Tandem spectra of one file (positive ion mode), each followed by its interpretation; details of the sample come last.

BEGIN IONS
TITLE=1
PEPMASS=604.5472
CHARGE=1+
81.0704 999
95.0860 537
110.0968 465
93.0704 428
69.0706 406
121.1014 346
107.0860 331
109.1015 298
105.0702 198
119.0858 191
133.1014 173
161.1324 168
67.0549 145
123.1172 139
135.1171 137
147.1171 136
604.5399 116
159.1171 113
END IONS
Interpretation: Small ions: 119.0858 C9H11+, 110.0968 C7H12N+, 109.1015 C8H13+, 107.0860 C8H11+, 105.0702 C8H9+, 95.0860 C7H11+, 93.0704 C7H9+. No formula scored well. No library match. Retention time: 637 s.

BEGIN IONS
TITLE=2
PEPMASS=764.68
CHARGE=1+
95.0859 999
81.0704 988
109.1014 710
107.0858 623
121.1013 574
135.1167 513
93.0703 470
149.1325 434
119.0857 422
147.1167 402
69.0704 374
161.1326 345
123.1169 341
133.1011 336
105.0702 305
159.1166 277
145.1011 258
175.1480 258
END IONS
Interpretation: Small ions: 149.1325 C11H17+, 119.0857 C9H11+, 109.1014 C8H13+, 107.0858 C8H11+, 105.0702 C8H9+, 95.0859 C7H11+, 93.0703 C7H9+, 81.0704 C6H9+. No formula scored well. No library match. Retention time: 651 s.

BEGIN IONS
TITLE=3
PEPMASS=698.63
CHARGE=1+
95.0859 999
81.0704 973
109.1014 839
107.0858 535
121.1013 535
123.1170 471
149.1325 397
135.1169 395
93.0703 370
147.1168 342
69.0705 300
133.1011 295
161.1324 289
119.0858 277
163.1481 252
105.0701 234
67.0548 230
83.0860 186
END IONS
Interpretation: Small ions: 163.1481 C12H19+, 149.1325 C11H17+, 119.0858 C9H11+, 109.1014 C8H13+, 107.0858 C8H11+, 105.0701 C8H9+, 95.0859 C7H11+, 93.0703 C7H9+, 83.0860 C6H11+, 81.0704 C6H9+. No formula scored well. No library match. Retention time: 650 s.

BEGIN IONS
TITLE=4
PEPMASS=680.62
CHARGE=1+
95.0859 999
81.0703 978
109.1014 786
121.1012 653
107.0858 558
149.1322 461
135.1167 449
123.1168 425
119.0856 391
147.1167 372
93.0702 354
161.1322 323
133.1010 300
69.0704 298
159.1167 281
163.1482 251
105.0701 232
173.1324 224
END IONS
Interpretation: Small ions: 173.1324 C13H17+, 163.1482 C12H19+, 149.1322 C11H17+, 119.0856 C9H11+, 109.1014 C8H13+, 107.0858 C8H11+, 105.0701 C8H9+, 95.0859 C7H11+, 93.0702 C7H9+, 81.0703 C6H9+, 69.0704 C5H9+. No formula scored well. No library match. Retention time: 649 s.

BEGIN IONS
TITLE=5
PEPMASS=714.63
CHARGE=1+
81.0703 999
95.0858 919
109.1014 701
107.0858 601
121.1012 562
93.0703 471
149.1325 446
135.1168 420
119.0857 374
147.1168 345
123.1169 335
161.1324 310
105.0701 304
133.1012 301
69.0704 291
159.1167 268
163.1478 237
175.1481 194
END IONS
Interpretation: Small ions: 163.1478 C12H19+, 149.1325 C11H17+, 119.0857 C9H11+, 109.1014 C8H13+, 107.0858 C8H11+, 105.0701 C8H9+, 95.0858 C7H11+, 93.0703 C7H9+, 81.0703 C6H9+, 69.0704 C5H9+. No formula scored well. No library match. Retention time: 636 s.

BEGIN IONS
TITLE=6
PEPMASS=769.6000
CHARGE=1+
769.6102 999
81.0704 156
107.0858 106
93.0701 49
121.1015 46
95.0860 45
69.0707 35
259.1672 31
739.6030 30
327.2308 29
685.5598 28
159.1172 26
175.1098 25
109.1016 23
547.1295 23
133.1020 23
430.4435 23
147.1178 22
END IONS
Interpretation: Small ions: 109.1016 C8H13+, 107.0858 C8H11+, 95.0860 C7H11+, 93.0701 C7H9+, 81.0704 C6H9+. No formula scored well. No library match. Retention time: 636 s.

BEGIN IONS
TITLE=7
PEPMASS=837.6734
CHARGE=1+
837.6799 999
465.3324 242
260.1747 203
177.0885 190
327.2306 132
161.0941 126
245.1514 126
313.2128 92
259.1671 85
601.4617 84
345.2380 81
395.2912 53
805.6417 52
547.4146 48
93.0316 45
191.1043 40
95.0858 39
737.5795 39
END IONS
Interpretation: Small ions: 95.0858 C7H11+. No formula scored well. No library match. Retention time: 640 s.

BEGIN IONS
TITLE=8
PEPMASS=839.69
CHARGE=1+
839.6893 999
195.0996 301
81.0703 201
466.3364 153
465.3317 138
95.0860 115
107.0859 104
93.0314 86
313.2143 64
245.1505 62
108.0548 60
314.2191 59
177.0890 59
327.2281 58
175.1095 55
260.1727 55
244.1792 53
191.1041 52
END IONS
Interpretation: Small ions: 107.0859 C8H11+, 95.0860 C7H11+, 81.0703 C6H9+. No formula scored well. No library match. Retention time: 638 s.

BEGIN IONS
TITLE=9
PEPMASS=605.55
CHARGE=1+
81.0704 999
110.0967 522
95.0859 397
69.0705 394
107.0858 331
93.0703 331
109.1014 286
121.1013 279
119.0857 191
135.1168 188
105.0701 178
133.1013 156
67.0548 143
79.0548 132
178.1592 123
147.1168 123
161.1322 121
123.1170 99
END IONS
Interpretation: Small ions: 119.0857 C9H11+, 110.0967 C7H12N+, 109.1014 C8H13+, 107.0858 C8H11+, 105.0701 C8H9+, 95.0859 C7H11+, 93.0703 C7H9+, 81.0704 C6H9+, 79.0548 C6H7+. No formula scored well. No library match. Retention time: 639 s.

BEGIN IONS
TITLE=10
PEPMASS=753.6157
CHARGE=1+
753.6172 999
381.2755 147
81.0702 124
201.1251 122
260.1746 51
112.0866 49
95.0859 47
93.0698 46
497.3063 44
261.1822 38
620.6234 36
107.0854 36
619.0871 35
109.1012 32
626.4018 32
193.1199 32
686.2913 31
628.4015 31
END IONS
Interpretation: Small ions: 112.0866 C5H10N3+, 109.1012 C8H13+, 107.0854 C8H11+, 95.0859 C7H11+, 93.0698 C7H9+, 81.0702 C6H9+. No formula scored well. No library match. Retention time: 642 s.

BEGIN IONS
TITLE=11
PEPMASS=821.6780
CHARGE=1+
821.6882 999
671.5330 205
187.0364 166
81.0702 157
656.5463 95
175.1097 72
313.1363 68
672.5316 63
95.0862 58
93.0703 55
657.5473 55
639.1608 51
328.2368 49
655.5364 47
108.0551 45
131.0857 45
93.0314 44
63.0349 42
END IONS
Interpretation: Small ions: 131.0857 C10H11+, 93.0703 C7H9+, 81.0702 C6H9+. No formula scored well. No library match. Retention time: 644 s.

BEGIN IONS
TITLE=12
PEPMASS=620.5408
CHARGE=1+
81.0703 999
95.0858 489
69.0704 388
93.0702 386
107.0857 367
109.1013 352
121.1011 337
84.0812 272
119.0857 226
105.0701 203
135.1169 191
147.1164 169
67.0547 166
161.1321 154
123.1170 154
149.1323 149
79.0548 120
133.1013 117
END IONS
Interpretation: Small ions: 149.1323 C11H17+, 119.0857 C9H11+, 109.1013 C8H13+, 107.0857 C8H11+, 105.0701 C8H9+, 95.0858 C7H11+, 93.0702 C7H9+, 84.0812 C5H10N+, 81.0703 C6H9+, 79.0548 C6H7+, 69.0704 C5H9+, 67.0547 C5H7+. Often a marker: 84.0812 (lysine or pipecolate immonium); isomers are possible. No formula scored well. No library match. Retention time: 638 s.

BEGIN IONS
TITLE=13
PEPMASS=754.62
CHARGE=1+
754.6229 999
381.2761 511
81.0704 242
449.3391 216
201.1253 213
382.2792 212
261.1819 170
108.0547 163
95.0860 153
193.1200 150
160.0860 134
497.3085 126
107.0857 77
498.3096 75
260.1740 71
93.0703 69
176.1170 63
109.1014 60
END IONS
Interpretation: Small ions: 109.1014 C8H13+, 107.0857 C8H11+, 95.0860 C7H11+, 93.0703 C7H9+, 81.0704 C6H9+. No formula scored well. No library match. Retention time: 639 s.

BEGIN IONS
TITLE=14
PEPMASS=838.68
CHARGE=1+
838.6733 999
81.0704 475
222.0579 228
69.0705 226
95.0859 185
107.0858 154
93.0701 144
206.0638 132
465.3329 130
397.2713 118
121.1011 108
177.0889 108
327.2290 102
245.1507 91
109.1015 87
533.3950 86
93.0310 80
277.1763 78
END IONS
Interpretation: Small ions: 109.1015 C8H13+, 107.0858 C8H11+, 95.0859 C7H11+, 93.0701 C7H9+, 81.0704 C6H9+. No formula scored well. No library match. Retention time: 647 s.

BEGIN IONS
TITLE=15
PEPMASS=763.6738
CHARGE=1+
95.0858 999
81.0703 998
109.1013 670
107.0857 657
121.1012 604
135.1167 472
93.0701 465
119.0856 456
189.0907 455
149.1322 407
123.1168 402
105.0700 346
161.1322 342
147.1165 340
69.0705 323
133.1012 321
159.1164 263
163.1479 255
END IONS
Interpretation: Small ions: 163.1479 C12H19+, 149.1322 C11H17+, 119.0856 C9H11+, 109.1013 C8H13+, 107.0857 C8H11+, 105.0700 C8H9+, 95.0858 C7H11+, 93.0701 C7H9+, 81.0703 C6H9+. No formula scored well. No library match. Retention time: 646 s.

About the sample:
Organism: Euphorbiaceae
Acquired on: Q-Exactive Plus
Preparation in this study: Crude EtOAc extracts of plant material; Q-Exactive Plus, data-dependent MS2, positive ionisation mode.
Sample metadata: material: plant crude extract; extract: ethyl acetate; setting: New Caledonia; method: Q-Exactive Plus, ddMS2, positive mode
Data set: New Caledonian Euphorbiaceae part1
